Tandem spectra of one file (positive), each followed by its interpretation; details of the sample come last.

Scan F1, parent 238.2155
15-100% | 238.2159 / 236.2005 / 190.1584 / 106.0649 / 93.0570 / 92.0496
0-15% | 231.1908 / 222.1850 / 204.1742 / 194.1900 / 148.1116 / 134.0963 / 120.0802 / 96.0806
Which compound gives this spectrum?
Tentative formulas, best first: C15H28NO+, score 0.53. The first would be C15H27NO as [M+H]+. Assuming C15H28NO+: assigned ions: 222.1850 C14H24NO+, 204.1742 C14H22N+, 194.1900 C13H24N+, 106.0649 C7H8N+, 96.0806 C6H10N+, 92.0496 C6H6N+. It comes off at 8.9 min.

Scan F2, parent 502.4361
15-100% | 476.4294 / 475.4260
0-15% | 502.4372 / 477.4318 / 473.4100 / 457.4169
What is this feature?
Precursor loses HCN to 475.4260. Tentative formulas, best first: C31H56N3O2+, score 0.48. It comes off at 8.9 min.

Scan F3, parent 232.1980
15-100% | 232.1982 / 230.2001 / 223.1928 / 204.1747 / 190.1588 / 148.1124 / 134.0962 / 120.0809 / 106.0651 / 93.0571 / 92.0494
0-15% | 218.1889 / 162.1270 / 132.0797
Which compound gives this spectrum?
No confident match or formula. It comes off at 9.0 min.

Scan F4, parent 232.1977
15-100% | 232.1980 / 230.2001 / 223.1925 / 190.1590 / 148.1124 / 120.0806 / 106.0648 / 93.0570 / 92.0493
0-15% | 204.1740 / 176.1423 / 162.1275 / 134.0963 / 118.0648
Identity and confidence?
Unknown. It comes off at 9.0 min.

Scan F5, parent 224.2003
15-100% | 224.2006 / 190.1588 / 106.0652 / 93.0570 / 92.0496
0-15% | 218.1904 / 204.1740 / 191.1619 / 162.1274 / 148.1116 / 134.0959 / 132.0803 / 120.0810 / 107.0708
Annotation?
Tentative formulas, best first: C14H26NO+, score 0.45. It comes off at 9.0 min.

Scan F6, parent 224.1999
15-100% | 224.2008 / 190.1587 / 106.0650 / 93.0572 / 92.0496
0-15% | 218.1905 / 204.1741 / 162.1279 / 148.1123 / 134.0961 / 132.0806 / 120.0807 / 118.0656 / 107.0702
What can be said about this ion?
Tentative formulas, best first: C14H26NO+, score 0.55. The first would be C14H25NO as [M+H]+. Assuming C14H26NO+: main product ions: 162.1279 C11H16N+, 106.0650 C7H8N+, 92.0496 C6H6N+. It comes off at 9.0 min.

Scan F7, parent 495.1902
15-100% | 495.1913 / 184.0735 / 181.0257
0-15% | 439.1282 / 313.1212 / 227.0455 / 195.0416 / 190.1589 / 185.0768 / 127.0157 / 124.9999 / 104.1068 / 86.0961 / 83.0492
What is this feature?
Small ions: 104.1068 C5H14NO+, 86.0961 C5H12N+. It comes off at 9.1 min.

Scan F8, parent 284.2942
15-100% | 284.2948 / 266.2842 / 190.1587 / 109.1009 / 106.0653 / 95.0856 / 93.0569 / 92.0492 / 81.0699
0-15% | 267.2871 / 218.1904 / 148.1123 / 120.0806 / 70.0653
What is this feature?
Ion C18H38NO+, likely [M+H]+ of C18H37NO; structure open. It comes off at 9.1 min.

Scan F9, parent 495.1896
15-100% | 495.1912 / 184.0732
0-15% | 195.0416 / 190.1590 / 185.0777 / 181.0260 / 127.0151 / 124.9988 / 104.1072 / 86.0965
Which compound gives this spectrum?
Small ions: 104.1072 C5H14NO+, 86.0965 C5H12N+. It comes off at 9.2 min.

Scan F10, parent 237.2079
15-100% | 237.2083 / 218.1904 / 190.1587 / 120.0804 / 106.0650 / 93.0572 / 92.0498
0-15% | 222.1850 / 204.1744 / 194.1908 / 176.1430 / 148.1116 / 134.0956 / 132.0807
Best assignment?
Small ions: 148.1116 C10H14N+, 106.0650 C7H8N+, 92.0498 C6H6N+. Tentative formulas, best first: C13H25N4+, score 0.11. It comes off at 9.4 min.

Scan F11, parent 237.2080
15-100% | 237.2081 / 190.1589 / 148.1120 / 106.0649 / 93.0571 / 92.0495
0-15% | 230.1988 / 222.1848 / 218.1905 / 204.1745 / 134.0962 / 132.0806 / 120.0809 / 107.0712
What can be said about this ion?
Small ions: 148.1120 C10H14N+, 134.0962 C9H12N+, 106.0649 C7H8N+, 92.0495 C6H6N+. It comes off at 9.5 min.

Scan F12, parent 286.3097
15-100% | 286.3106 [C18H40NO+ (precursor)] / 269.3031 / 268.2999 [C18H38N+ loss of H2O]
Identity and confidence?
[M+H]+ of C18H39NO; a weak lead is 1-aminooctadecan-4-ol, CCCCCCCCCCCCCCC(O)CCCN or something close to it. (p = 0.53). It comes off at 9.5 min.

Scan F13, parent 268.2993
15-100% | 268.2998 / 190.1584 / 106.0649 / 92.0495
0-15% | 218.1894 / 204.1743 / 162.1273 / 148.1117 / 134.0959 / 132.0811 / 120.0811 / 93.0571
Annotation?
Composition C18H38N+; not identified further. This ion alone may not settle the call. It comes off at 9.5 min.

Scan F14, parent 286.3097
15-100% | 286.3102 [C18H40NO+ (precursor)] / 269.3029 / 268.2997 [C18H38N+ loss of H2O]
Best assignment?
[M+H]+ of C18H39NO; a weak lead is 1-aminooctadecan-4-ol, CCCCCCCCCCCCCCC(O)CCCN or something close to it. (p = 0.53). It comes off at 9.5 min.

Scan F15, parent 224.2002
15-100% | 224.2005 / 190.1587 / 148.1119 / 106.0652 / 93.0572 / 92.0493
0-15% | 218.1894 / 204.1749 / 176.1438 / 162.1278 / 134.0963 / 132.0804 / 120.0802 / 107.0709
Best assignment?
Tentative formulas, best first: C14H26NO+, score 0.71. The first would be C14H25NO as [M+H]+. Assuming C14H26NO+: peaks explained: 176.1438 C12H18N+, 162.1278 C11H16N+, 106.0652 C7H8N+, 92.0493 C6H6N+. It comes off at 9.5 min.

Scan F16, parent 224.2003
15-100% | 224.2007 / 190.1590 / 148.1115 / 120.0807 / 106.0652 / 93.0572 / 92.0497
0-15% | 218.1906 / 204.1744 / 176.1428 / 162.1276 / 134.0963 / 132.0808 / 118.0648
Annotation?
Tentative formulas, best first: C14H26NO+, score 0.72. The first would be C14H25NO as [M+H]+. Assuming C14H26NO+: fragments: 176.1428 C12H18N+, 162.1276 C11H16N+, 106.0652 C7H8N+, 92.0497 C6H6N+. It comes off at 9.6 min.

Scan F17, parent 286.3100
15-100% | 286.3103 [C18H40NO+ (precursor)] / 269.3034 / 268.2999 [C18H38N+ loss of H2O]
0-15% | 284.2960 / 190.1586 / 106.0653 / 93.0572 / 92.0496
Best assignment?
[M+H]+ of C18H39NO; a weak lead is 1-aminooctadecan-4-ol, CCCCCCCCCCCCCCC(O)CCCN or something close to it. (p = 0.52). It comes off at 10.1 min.

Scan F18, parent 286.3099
15-100% | 286.3105 [C18H40NO+ (precursor)] / 269.3031 / 268.2998 [C18H38N+ loss of H2O]
0-15% | 284.2947 / 190.1596 / 106.0654 / 93.0573 / 92.0495 / 83.0859 [C6H11+]
Best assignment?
[M+H]+ of C18H39NO; a weak lead is 1-aminooctadecan-4-ol, CCCCCCCCCCCCCCC(O)CCCN or something close to it. (p = 0.52). It comes off at 10.1 min.

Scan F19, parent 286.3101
15-100% | 286.3106 [C18H40NO+ (precursor)] / 269.3035 / 268.3000 [C18H38N+ loss of H2O] / 190.1586
0-15% | 218.1908 / 148.1121 / 132.0813 / 120.0809 / 106.0654 / 93.0569 / 92.0499
Annotation?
Probably SPB 18:0;O, C18H39NO, as [M+H]+. (p = 0.76). It comes off at 10.2 min.

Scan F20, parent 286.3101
15-100% | 286.3102 [C18H40NO+ (precursor)] / 269.3035 / 268.2997 [C18H38N+ loss of H2O] / 106.0652 / 92.0495
0-15% | 284.2948 / 204.1744 / 190.1591 / 134.0963 / 120.0818 / 93.0571 / 83.0853 [C6H11+]
What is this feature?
[M+H]+ of C18H39NO; a weak lead is 1-aminooctadecan-4-ol, CCCCCCCCCCCCCCC(O)CCCN or something close to it. (p = 0.52). It comes off at 10.3 min.

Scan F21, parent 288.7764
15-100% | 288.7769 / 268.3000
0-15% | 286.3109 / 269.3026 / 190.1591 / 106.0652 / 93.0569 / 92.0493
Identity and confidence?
Not annotated. It comes off at 10.3 min.

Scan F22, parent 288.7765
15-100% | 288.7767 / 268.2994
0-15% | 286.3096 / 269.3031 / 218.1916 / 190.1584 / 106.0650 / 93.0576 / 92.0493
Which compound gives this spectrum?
No annotation. It comes off at 10.3 min.

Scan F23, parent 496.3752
15-100% | 496.3762 [C25H55NO6P+ (precursor)] / 184.0732 [C5H15NO4P+] / 124.9997 [C2H6O4P+] / 104.1071 [C5H14NO+]
0-15% | 325.2723 / 166.0638 / 105.1098 / 86.0965 [C5H12N+]
What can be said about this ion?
Probably LPC O-17:0, C25H54NO6P, as [M+H]+. (p = 0.79). It comes off at 10.8 min.

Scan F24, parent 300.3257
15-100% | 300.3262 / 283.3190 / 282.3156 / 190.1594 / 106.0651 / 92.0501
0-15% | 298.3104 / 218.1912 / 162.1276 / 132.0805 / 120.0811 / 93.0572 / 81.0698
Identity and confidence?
Ion C19H42NO+, likely [M+H]+ of C19H41NO; structure open. It comes off at 11.0 min.

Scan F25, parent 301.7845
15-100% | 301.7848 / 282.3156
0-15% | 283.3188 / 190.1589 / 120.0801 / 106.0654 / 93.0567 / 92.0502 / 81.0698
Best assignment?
Small ions: 92.0502 C6H6N+, 81.0698 C6H9+. It comes off at 11.0 min.

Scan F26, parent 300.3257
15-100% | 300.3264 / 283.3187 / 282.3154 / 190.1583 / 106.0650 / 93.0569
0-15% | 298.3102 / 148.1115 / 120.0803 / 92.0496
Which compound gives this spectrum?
Ion C19H42NO+, likely [M+H]+ of C19H41NO; structure open. It comes off at 11.0 min.

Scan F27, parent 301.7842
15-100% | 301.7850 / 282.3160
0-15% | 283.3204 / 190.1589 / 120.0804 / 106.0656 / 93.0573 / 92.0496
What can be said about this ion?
Small ions: 92.0496 C6H6N+. It comes off at 11.1 min.

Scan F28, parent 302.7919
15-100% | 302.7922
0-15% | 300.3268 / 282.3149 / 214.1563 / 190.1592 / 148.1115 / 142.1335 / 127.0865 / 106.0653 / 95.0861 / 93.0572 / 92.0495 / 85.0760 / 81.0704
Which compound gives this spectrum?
Small ions: 95.0861 C7H11+, 92.0495 C6H6N+, 85.0760 C4H9N2+, 81.0704 C6H9+. It comes off at 11.3 min.

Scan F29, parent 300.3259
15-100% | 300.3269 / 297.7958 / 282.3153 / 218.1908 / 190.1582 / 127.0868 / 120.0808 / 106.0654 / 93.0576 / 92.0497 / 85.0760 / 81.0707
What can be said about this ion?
Ion C19H42NO+, likely [M+H]+ of C19H41NO; structure open. It comes off at 11.4 min.

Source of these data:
Sample origin: Xestospongia (sponge)
Study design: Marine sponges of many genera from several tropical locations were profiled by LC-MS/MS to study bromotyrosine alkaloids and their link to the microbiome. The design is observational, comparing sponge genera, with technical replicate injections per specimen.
Material: frozen sponge tissue
Method: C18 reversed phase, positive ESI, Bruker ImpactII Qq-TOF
Setting: Solomon Islands
Extract: dichloromethane-methanol (1:1)
Project: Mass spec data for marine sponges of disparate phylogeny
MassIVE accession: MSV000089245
